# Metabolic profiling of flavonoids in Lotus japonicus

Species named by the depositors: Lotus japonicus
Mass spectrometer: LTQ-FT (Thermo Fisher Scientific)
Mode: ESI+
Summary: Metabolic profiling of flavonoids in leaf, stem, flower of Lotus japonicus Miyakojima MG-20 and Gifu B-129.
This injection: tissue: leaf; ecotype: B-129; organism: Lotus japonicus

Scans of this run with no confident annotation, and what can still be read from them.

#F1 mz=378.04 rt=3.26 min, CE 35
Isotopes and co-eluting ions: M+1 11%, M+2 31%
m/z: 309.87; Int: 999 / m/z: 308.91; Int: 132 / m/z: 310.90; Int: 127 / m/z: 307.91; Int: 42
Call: Best ion formula, uncertain: C15H17Cl3N3O2+. What was isolated is the M+2 isotope of that ion.

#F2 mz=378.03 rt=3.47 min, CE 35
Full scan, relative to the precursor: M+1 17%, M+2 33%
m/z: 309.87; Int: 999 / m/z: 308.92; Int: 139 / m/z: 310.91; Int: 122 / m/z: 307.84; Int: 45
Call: Best ion formula, uncertain: C15H17Cl3N3O2+. What was isolated is the M+2 isotope of that ion.

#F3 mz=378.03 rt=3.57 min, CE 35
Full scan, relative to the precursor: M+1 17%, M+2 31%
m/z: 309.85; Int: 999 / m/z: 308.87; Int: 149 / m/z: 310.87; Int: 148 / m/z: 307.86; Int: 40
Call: Best ion formula, uncertain: C15H17Cl3N3O2+. What was isolated is the M+2 isotope of that ion.

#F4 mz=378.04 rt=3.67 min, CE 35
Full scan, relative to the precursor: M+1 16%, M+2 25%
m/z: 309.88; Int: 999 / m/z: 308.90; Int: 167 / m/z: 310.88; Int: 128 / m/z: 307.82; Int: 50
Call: Best ion formula, uncertain: C15H17Cl3N3O2+. What was isolated is the M+2 isotope of that ion.

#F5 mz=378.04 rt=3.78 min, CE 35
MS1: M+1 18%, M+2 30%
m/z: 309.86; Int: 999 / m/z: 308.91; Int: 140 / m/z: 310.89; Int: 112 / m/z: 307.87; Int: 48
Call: Best ion formula, uncertain: C15H17Cl3N3O2+. What was isolated is the M+2 isotope of that ion.

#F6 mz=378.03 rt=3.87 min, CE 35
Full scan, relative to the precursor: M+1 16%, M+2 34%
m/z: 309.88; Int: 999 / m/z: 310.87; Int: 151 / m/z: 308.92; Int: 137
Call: Best ion formula, uncertain: C15H17Cl3N3O2+. What was isolated is the M+2 isotope of that ion.

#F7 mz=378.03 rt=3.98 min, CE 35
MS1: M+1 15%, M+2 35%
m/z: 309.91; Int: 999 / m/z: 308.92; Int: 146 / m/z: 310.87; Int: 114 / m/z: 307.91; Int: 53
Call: Best ion formula, uncertain: C15H17Cl3N3O2+. What was isolated is the M+2 isotope of that ion.

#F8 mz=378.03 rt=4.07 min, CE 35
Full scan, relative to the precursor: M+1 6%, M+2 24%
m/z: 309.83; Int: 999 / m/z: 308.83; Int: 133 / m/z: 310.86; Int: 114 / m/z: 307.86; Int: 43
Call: Best ion formula, uncertain: C15H17Cl3N3O2+. What was isolated is the M+2 isotope of that ion.

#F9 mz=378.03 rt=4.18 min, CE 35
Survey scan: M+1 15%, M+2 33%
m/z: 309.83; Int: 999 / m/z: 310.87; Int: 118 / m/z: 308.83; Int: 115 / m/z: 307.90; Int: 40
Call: Best ion formula, uncertain: C15H17Cl3N3O2+. What was isolated is the M+2 isotope of that ion.

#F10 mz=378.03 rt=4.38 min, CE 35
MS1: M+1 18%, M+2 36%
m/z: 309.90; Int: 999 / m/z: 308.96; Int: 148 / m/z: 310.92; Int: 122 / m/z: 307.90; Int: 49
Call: Best ion formula, uncertain: C15H17Cl3N3O2+. What was isolated is the M+2 isotope of that ion.

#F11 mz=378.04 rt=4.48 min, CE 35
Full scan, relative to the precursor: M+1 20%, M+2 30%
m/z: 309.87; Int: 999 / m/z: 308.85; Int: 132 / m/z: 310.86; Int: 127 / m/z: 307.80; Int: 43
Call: Best ion formula, uncertain: C15H17Cl3N3O2+. What was isolated is the M+2 isotope of that ion.

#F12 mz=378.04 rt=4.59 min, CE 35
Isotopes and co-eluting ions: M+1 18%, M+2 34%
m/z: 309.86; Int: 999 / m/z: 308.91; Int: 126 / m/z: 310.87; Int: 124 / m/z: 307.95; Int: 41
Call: Best ion formula, uncertain: C15H17Cl3N3O2+. What was isolated is the M+2 isotope of that ion.

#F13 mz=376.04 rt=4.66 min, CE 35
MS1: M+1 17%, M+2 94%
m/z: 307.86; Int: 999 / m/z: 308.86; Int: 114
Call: Best ion formula, uncertain: C15H17Cl3N3O2+. A better scan would help confirm this.

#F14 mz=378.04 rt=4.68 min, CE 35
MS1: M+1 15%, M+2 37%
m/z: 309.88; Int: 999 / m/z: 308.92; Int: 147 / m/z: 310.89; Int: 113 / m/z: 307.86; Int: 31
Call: Best ion formula, uncertain: C15H17Cl3N3O2+. What was isolated is the M+2 isotope of that ion.

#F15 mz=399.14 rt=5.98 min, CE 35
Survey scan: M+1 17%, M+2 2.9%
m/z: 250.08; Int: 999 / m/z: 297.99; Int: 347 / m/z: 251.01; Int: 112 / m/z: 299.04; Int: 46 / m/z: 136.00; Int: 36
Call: Best ion formula, uncertain: C15H23N6O5S+. This spectrum alone may not be enough to confirm it.

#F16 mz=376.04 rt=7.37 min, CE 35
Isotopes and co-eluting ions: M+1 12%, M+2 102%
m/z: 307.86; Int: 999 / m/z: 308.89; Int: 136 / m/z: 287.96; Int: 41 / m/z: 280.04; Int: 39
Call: Composition C15H17Cl3N3O2+; not identified further. A better scan would help confirm this.

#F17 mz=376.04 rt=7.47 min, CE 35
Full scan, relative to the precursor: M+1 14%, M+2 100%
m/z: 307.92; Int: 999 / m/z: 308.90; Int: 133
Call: Composition C15H17Cl3N3O2+; not identified further. A better scan would help confirm this.

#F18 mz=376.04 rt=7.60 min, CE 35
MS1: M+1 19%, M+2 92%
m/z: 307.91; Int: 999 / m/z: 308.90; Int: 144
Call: Best ion formula, uncertain: C15H17Cl3N3O2+. A better scan would help confirm this.

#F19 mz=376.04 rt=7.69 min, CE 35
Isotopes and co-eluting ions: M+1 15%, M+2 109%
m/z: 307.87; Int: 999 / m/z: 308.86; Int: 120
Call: Composition C15H17Cl3N3O2+; not identified further. A better scan would help confirm this.

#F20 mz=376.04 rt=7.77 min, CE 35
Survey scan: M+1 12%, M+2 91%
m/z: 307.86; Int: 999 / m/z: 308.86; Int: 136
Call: Composition C15H17Cl3N3O2+; not identified further. A better scan would help confirm this.

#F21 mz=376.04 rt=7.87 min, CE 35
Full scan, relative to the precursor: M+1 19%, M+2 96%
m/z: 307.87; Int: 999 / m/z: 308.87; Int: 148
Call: Composition C15H17Cl3N3O2+; not identified further. A better scan would help confirm this.

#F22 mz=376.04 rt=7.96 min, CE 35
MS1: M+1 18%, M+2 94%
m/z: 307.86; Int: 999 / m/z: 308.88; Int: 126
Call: Composition C15H17Cl3N3O2+; not identified further. A better scan would help confirm this.

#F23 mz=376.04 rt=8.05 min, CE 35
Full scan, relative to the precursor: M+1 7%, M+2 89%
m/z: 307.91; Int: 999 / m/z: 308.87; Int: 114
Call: Composition C15H17Cl3N3O2+; not identified further. A better scan would help confirm this.

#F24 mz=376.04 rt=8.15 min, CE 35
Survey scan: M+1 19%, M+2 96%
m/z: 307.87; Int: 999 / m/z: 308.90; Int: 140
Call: Composition C15H17Cl3N3O2+; not identified further. A better scan would help confirm this.

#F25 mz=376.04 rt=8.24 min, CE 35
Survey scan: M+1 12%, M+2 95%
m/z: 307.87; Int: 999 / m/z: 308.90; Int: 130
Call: Composition C15H17Cl3N3O2+; not identified further. A better scan would help confirm this.

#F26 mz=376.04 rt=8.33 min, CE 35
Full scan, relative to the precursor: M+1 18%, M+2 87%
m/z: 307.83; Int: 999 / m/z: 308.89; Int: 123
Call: Composition C15H17Cl3N3O2+; not identified further. A better scan would help confirm this.

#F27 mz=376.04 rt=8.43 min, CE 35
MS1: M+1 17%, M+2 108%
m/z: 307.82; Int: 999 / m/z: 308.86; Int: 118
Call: Composition C15H17Cl3N3O2+; not identified further. A better scan would help confirm this.

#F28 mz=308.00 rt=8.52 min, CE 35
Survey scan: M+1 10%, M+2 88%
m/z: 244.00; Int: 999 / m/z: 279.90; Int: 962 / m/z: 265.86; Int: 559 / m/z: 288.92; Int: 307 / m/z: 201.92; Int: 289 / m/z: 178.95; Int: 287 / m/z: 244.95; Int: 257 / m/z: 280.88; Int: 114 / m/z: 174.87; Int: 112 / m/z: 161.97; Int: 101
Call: Best ion formula, uncertain: C13H8Cl2N3O2+. May be an in-source fragment.

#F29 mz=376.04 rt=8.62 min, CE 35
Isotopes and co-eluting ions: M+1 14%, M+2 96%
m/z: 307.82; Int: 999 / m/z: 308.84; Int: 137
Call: Best ion formula, uncertain: C15H17Cl3N3O2+. A better scan would help confirm this.

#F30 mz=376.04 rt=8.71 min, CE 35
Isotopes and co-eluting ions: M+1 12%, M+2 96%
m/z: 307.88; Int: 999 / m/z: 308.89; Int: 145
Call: Composition C15H17Cl3N3O2+; not identified further. A better scan would help confirm this.

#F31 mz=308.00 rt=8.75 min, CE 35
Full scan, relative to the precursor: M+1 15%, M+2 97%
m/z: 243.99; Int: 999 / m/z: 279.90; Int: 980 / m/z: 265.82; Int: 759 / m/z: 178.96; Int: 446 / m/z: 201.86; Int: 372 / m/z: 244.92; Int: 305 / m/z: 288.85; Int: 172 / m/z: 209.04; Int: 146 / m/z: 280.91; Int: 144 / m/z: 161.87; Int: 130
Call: Best ion formula, uncertain: C13H8Cl2N3O2+. May be an in-source fragment.

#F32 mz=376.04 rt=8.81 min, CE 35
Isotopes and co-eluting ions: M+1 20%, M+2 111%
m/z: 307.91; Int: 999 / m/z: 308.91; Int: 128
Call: Best ion formula, uncertain: C15H17Cl3N3O2+. A better scan would help confirm this.

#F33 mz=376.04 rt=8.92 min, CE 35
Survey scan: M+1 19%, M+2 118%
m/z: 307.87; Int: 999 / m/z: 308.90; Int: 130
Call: Composition C15H17Cl3N3O2+; not identified further. A better scan would help confirm this.

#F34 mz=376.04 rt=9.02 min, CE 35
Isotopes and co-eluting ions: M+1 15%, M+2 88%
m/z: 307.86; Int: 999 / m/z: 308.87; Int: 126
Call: Composition C15H17Cl3N3O2+; not identified further. A better scan would help confirm this.
